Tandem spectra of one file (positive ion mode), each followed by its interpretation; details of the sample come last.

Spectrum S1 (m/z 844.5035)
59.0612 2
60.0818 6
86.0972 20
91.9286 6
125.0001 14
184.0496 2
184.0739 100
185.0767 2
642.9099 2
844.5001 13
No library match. No confident formula. Low-mass fragments fit 86.0972 C5H12N+, 60.0818 C3H10N+. Elutes at 8.6 min.

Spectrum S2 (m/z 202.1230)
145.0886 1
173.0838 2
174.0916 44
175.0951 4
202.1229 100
[M+H]+ of C13H15NO; best candidate, uncertain: 6-ethoxy-2,4-dimethylquinoline, CCOc1ccc2nc(C)cc(C)c2c1. Confidence 0.67. Elutes at 8.3 min.
Candidates for C13H15NO [M+H]+, with the chance of each: 6-ethoxy-2,4-dimethylquinoline, CCOc1ccc2nc(C)cc(C)c2c1 67% | something else 33%

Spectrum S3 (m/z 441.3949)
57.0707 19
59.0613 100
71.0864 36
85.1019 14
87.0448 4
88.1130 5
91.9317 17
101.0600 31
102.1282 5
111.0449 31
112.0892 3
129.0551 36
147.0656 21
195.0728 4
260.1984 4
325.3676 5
Fragment formulas: 129.0551 C6H9O3+, 111.0449 C6H7O2+, 101.0600 C5H9O2+, 71.0864 C5H11+. Likely formula C27H52O4 ([M+H]+, ion C27H53O4+). Confidence 0.89. Elutes at 8.6 min.
Candidates for C27H52O4 [M+H]+, with the chance of each: CCCCCCCCCCCCCOC(=O)CCCCC(=O)OCCCCCCCC (in silico) 14% | something else 86%

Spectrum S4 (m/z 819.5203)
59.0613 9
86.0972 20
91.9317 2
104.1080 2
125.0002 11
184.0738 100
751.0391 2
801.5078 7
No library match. No confident formula. Low-mass fragments fit 86.0972 C5H12N+, 59.0613 C2H7N2+. Elutes at 8.3 min.

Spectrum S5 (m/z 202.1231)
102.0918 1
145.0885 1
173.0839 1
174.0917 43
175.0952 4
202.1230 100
[M+H]+ of C13H15NO; best candidate, uncertain: 6-ethoxy-2,4-dimethylquinoline, CCOc1ccc2nc(C)cc(C)c2c1. Confidence 0.67. Elutes at 8.6 min.
Candidates for C13H15NO [M+H]+, with the chance of each: 6-ethoxy-2,4-dimethylquinoline, CCOc1ccc2nc(C)cc(C)c2c1 67% | something else 33%

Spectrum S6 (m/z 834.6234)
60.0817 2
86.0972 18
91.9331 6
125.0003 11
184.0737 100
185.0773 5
Main product ions: 125.0003 C2H6O4P+, 86.0972 C5H12N+. A weak lead: PC 37:1;O2, C45H88NO10P, [M+H]+. Confidence 0.50. Elutes at 8.3 min.

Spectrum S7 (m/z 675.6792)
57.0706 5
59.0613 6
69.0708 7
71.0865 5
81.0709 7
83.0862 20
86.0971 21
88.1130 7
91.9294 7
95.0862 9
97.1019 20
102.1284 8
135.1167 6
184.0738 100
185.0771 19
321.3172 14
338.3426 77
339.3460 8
Possibly a dimer of the ion at 338.3426. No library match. No confident formula. Low-mass fragments fit 97.1019 C7H13+, 86.0971 C5H12N+, 83.0862 C6H11+. Elutes at 8.3 min.

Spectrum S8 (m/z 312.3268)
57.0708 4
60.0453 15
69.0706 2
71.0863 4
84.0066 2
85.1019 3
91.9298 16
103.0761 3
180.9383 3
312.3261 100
Assigned ions: 71.0863 C5H11+, 60.0453 C2H6NO+, 57.0708 C4H9+. Likely formula C20H41NO ([M+H]+, ion C20H42NO+). Confidence 0.96. Elutes at 8.7 min.
Candidates for C20H41NO [M+H]+, with the chance of each: N-octadecylacetamide, CCCCCCCCCCCCCCCCCCNC(C)=O 54% | something else 46%

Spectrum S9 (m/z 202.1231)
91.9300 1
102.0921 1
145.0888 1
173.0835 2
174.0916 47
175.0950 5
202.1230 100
[M+H]+ of C13H15NO; best candidate, uncertain: 6-ethoxy-2,4-dimethylquinoline, CCOc1ccc2nc(C)cc(C)c2c1. Confidence 0.66. Elutes at 8.4 min.
Candidates for C13H15NO [M+H]+, with the chance of each: 6-ethoxy-2,4-dimethylquinoline, CCOc1ccc2nc(C)cc(C)c2c1 66% | something else 34%

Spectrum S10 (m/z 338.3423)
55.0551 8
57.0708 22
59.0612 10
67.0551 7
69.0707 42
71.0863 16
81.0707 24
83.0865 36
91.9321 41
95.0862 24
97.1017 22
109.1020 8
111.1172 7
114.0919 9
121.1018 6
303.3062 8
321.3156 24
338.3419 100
Main product ions: 95.0862 C7H11+, 83.0865 C6H11+, 81.0707 C6H9+, 69.0707 C5H9+. Probably FA 22:1 amide, C22H43NO, as [M+H]+. Confidence 0.81. Elutes at 8.5 min.

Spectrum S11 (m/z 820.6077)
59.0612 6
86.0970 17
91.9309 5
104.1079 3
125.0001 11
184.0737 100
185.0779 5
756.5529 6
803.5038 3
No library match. No confident formula. Low-mass fragments fit 86.0970 C5H12N+, 59.0612 C2H7N2+. Elutes at 8.9 min.

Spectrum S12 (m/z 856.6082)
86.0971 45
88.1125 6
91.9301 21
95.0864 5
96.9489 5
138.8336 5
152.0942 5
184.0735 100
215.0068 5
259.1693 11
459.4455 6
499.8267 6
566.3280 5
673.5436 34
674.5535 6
Tentative composition C45H88NNaO10P+. This ion alone may not settle the call. Confidence 0.77. Elutes at 8.6 min.

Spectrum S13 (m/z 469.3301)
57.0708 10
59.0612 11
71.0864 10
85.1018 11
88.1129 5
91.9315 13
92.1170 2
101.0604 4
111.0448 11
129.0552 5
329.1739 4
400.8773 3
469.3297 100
Tentative composition C28H46NaO4+. This ion alone may not settle the call. Confidence 0.51. Elutes at 8.3 min.

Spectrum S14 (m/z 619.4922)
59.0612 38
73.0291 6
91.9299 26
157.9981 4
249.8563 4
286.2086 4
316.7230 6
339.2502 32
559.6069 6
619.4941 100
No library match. No confident formula. Low-mass fragments fit 73.0291 C3H5O2+, 59.0612 C2H7N2+. Elutes at 8.5 min.

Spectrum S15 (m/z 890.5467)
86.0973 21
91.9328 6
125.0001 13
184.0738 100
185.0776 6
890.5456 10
Tentative composition C47H82NNaO11P+. This ion alone may not settle the call. Confidence 0.54. Elutes at 8.4 min.

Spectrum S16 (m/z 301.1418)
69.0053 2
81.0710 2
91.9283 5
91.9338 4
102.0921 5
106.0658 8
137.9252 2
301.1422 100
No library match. No confident formula. Low-mass fragments fit 106.0658 C7H8N+, 81.0710 C6H9+. Elutes at 8.8 min.

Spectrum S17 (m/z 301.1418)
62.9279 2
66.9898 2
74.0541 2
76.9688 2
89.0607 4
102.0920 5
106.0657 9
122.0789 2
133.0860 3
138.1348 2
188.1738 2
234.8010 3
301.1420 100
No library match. No confident formula. Low-mass fragments fit 106.0657 C7H8N+, 89.0607 C4H9O2+. Often a marker: 89.0607 (polyethylene glycol unit); isomers are possible. Elutes at 8.3 min.

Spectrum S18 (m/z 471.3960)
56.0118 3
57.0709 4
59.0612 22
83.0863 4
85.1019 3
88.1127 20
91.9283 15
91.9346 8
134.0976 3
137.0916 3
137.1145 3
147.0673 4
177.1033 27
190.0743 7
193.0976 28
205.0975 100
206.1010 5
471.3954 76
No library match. Candidate ion formulas, none certain: C30H51N2O2+ 0.28. Low-mass fragments fit 88.1127 C5H14N+, 59.0612 C2H7N2+. Elutes at 8.8 min.

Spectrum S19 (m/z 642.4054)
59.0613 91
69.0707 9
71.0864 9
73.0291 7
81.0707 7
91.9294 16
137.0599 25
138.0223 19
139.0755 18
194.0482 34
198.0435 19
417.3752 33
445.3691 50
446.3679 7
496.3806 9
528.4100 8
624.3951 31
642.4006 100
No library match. Candidate ion formulas, none certain: C43H52N3O2+ 0.14. Mass differences fit H2O to 624.3951. Low-mass fragments fit 71.0864 C5H11+, 69.0707 C5H9+, 59.0613 C2H7N2+. Elutes at 8.6 min.

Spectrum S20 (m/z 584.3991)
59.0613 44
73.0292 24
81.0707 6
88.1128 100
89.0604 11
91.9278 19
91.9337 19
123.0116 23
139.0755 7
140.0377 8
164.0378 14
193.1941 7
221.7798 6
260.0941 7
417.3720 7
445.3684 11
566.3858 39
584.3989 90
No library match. No confident formula. Low-mass fragments fit 88.1128 C5H14N+, 73.0292 C3H5O2+, 59.0613 C2H7N2+. Elutes at 8.6 min.

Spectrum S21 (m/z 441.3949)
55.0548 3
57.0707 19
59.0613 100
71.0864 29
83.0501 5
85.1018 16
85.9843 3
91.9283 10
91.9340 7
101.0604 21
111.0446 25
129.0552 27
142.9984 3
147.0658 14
Main product ions: 129.0552 C6H9O3+, 71.0864 C5H11+. Likely formula C27H52O4 ([M+H]+, ion C27H53O4+). Confidence 0.89. Elutes at 8.8 min.
Candidates for C27H52O4 [M+H]+, with the chance of each: CCCCCCCCCCCCCOC(=O)CCCCC(=O)OCCCCCCCC (in silico) 14% | something else 86%

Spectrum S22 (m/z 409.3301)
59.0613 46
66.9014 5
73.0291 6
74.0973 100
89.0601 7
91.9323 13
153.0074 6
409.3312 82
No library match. No confident formula. Low-mass fragments fit 89.0601 C4H9O2+, 74.0973 C4H12N+, 59.0613 C2H7N2+. Elutes at 8.6 min.

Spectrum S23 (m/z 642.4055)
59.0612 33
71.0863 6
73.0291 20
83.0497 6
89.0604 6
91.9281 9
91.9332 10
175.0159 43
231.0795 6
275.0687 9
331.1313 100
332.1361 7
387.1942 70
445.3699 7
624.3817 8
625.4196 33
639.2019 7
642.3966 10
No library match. No confident formula. Low-mass fragments fit 73.0291 C3H5O2+, 71.0863 C5H11+, 59.0612 C2H7N2+. Elutes at 8.7 min.

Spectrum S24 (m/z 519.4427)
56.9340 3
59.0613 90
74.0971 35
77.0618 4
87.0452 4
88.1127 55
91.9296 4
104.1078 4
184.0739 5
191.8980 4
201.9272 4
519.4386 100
Tentative composition C31H60NaO4+. This ion alone may not settle the call. Some main peaks are unassigned, so the spectrum may be mixed. Elutes at 8.6 min.

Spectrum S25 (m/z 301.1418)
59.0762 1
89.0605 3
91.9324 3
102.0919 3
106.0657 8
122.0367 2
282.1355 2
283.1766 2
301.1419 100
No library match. No confident formula. Low-mass fragments fit 106.0657 C7H8N+, 89.0605 C4H9O2+. Often a marker: 89.0605 (polyethylene glycol unit); isomers are possible. Elutes at 8.2 min.

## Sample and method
Sample origin: Homo sapiens
Instrument: Q-Exactive
Preparation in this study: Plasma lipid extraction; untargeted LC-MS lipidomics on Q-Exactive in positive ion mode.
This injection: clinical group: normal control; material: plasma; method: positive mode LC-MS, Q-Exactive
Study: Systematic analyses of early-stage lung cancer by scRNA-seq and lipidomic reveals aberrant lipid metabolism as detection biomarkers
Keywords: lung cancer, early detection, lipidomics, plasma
